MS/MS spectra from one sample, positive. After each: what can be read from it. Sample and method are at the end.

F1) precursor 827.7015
> 184.0992(999) C12H12N2+•
> 767.7337(40)
> 768.6963(201)
> 797.5594(40)
> 798.4386(131)
> 809.7784(255)
Result: Tentatively the lipid SM 43:2;O2 (C48H95N2O6P, [M+H]+). Estimated probability 0.55. Retention 1413 s.

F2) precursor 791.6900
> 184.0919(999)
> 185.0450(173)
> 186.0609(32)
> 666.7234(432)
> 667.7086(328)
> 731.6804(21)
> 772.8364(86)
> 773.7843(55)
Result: Best ion formula, uncertain: C45H94N2O6P+. What was isolated is the M+2 isotope of that ion. Retention 1416 s.

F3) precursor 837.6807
> 146.9823(201) C2H5NaO4P+
> 184.0739(59)
> 632.6366(62) C42H82NO2+
> 653.6002(32)
> 654.6172(999)
> 778.6096(579) C44H86NNaO6P+ loss of C3H9N
> 837.6813(64) C47H95N2NaO6P+ precursor
Result: Likely the lipid SM 42:1;O2 (C47H95N2O6P, [M+Na]+). Estimated probability 0.87. Retention 1416 s.

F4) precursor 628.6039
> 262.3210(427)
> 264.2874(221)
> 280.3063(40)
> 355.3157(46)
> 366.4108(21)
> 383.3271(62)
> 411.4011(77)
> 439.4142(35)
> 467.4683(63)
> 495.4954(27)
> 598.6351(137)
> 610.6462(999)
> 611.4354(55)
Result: Composition C42H78NO2+; not identified further. A better scan would help confirm this. Some main peaks are unassigned, so the spectrum may be mixed. Retention 1419 s.

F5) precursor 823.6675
> 146.9824(137) C2H5NaO4P+
> 600.6105(24)
> 618.6208(27)
> 640.6028(999)
> 641.6062(318)
> 764.5963(446) C43H84NNaO6P+ loss of C3H9N
> 765.5988(157)
> 823.6707(35) C46H93N2NaO6P+ precursor
Result: Ion C46H93N2NaO6P+, likely [M+Na]+ of C46H93N2O6P; structure open. Estimated probability 0.90. Retention 1421 s.

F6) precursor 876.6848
> 184.0396(999) C11H6NO2+
> 526.3531(212)
> 590.4792(71)
> 601.4327(22)
> 816.6667(54) C50H91NO5P+ loss of C2H4O2
> 817.6643(34)
> 844.9421(29)
Result: Likely the lipid PC O-44:6 (C52H94NO7P, [M+H]+). A better scan would help confirm this. Estimated probability 0.74. Retention 1423 s.

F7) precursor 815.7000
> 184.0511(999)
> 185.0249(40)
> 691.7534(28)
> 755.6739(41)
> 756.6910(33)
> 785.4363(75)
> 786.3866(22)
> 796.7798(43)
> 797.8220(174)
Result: Best ion formula, uncertain: C47H96N2O6P+. A better scan would help confirm this. Retention 1428 s.

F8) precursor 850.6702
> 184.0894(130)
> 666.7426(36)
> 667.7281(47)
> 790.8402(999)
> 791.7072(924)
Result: Composition C50H93NO7P+; not identified further. A better scan would help confirm this. Retention 1430 s.

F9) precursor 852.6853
> 184.0511(999) C12H8O2+•
> 566.5247(29)
> 792.7889(126)
> 793.7274(57)
Result: Best ion formula, uncertain: C50H95NO7P+. A better scan would help confirm this. Estimated probability 0.79. Retention 1435 s.

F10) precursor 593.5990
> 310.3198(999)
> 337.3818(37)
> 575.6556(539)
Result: Best ion formula, uncertain: C38H77N2O2+. A better scan would help confirm this. Some main peaks are unassigned, so the spectrum may be mixed. Retention 1435 s.

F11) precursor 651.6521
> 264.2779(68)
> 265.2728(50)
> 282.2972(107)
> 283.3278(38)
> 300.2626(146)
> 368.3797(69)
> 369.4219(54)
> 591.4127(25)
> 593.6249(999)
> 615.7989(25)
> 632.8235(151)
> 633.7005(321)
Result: Reads as inorganic or metal-containing ion. A better scan would help confirm this. Estimated probability 0.78. Retention 1435 s.

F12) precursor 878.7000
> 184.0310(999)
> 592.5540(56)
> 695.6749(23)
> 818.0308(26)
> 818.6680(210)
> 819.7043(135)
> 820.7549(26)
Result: Likely the lipid PC O-44:5 (C52H96NO7P, [M+H]+). A better scan would help confirm this. Estimated probability 0.73. Retention 1437 s.

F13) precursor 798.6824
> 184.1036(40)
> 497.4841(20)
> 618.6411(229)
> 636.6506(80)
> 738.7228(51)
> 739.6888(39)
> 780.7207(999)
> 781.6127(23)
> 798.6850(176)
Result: Composition C47H92NO8+; not identified further. A better scan would help confirm this. Some main peaks are unassigned, so the spectrum may be mixed. Retention 1440 s.

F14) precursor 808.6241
> 361.2784(183) C26H35N+•
> 448.3574(999) C24H51NO4P+
> 449.0350(25)
> 667.6741(28)
> 749.5907(22)
> 790.6974(125)
Result: Composition C47H87NO7P+; not identified further. A better scan would help confirm this. Estimated probability 0.97. Retention 1444 s.

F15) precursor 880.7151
> 184.0490(999)
> 579.4616(20)
> 592.5915(42)
> 696.6506(43)
> 697.6822(63)
> 820.6957(80) C50H95NO5P+ loss of C2H4O2
> 821.6990(82)
> 850.4671(21)
> 862.8694(44)
Result: Best ion formula, uncertain: C52H99NO7P+. A better scan would help confirm this. Estimated probability 0.77. Retention 1454 s.

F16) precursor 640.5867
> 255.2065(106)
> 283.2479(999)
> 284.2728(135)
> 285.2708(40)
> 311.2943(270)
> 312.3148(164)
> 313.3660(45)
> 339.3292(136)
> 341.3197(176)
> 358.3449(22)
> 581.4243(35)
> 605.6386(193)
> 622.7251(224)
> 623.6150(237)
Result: Best ion formula, uncertain: C39H78NO5+. Retention 1457 s.

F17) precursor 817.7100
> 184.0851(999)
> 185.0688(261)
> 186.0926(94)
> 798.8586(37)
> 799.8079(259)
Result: Best ion formula, uncertain: C47H96N2O6P+. What was isolated is the M+2 isotope of that ion. Estimated probability 0.58. Retention 1459 s.

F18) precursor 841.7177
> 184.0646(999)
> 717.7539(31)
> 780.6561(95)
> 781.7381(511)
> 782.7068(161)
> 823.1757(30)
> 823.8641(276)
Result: Tentatively the lipid SM 44:2;O2 (C49H97N2O6P, [M+H]+). Estimated probability 0.59. Retention 1460 s.

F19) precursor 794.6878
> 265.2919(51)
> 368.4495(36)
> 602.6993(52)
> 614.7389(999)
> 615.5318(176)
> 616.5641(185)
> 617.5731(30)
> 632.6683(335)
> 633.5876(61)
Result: Best ion formula, uncertain: C48H92NO7+. A better scan would help confirm this. Some main peaks are unassigned, so the spectrum may be mixed. Retention 1462 s.

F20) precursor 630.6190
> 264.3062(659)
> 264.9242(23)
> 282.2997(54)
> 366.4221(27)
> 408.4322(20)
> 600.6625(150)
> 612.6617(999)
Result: Composition C42H80NO2+; not identified further. A better scan would help confirm this. Some main peaks are unassigned, so the spectrum may be mixed. Retention 1465 s.

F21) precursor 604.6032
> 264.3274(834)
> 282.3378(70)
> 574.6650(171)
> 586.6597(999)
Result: Best ion formula, uncertain: C40H78NO2+. A better scan would help confirm this. Some main peaks are unassigned, so the spectrum may be mixed. Retention 1467 s.

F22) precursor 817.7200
> 184.0366(999) C4H11NO5P+
> 799.7898(122)
Result: Ion C47H98N2O6P+, likely [M+H]+ of C47H97N2O6P; structure open. A better scan would help confirm this. Estimated probability 0.71. Retention 1469 s.

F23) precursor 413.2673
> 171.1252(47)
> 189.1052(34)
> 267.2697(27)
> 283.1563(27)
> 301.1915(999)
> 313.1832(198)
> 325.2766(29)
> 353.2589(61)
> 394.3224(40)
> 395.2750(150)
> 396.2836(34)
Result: Best ion formula, uncertain: C24H38NaO4+. Another ion of the same compound would help confirm this. Estimated probability 0.67. Retention 1474 s.

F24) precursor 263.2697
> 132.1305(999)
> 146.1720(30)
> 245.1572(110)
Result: Best ion formula, uncertain: C14H35N2O2+. A better scan would help confirm this. Some main peaks are unassigned, so the spectrum may be mixed. Retention 1474 s.

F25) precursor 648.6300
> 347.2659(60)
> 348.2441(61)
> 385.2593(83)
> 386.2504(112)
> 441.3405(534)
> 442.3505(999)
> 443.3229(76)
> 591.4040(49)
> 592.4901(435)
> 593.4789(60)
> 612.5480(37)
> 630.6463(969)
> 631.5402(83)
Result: Composition C42H82NO3+; not identified further. A better scan would help confirm this. Retention 1477 s.

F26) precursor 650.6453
> 95.0855(20)
> 266.2851(167) C18H36N+
> 284.2957(349) C18H38NO+
> 302.3063(77) C18H40NO2+
> 366.3742(30)
> 614.6256(67) C42H80NO+ loss of 2 H2O
> 632.6361(999) C42H82NO2+ loss of H2O
> 650.6471(31) C42H84NO3+ precursor
Result: Tentatively the lipid Cer 42:1;O2 (C42H83NO3, [M+H]+). Estimated probability 0.67. Retention 1483 s.

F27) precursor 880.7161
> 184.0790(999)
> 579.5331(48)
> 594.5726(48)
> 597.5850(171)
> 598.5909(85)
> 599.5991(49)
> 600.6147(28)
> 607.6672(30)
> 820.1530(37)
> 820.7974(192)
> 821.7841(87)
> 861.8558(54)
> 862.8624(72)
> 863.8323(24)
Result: Best ion formula, uncertain: C52H99NO7P+. Some main peaks are unassigned, so the spectrum may be mixed. Retention 1487 s.

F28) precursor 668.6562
> 252.2696(48) C17H34N+
> 264.2696(357) C18H34N+
> 265.2538(128) C18H33O+
> 282.2803(551) C18H36NO+
> 283.2643(503) C18H35O2+
> 284.2677(46)
> 300.2910(572) C18H38NO2+
> 311.2957(536) C20H39O2+
> 312.2993(57)
> 318.3014(243) C18H40NO3+
> 368.3901(170) C24H50NO+
> 632.6370(208) C42H82NO2+ loss of 2 H2O
> 650.6470(999) C42H84NO3+ loss of H2O
> 651.6520(131)
Result: Likely the lipid Cer 42:0;O3 (C42H85NO4, [M+H]+). Estimated probability 0.75. Retention 1489 s.

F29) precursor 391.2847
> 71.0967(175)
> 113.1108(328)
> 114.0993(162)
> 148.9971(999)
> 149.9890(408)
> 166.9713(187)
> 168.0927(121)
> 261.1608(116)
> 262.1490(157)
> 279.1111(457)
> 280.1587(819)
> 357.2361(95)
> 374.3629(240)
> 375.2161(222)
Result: Best ion formula, uncertain: C24H39O4+. A better scan would help confirm this. Some main peaks are unassigned, so the spectrum may be mixed. Retention 1491 s.

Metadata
Acquired on: LTQ Velos ETD
Method: LC-MS/MS lipidomics, positive mode
Run type: pooled QC
Data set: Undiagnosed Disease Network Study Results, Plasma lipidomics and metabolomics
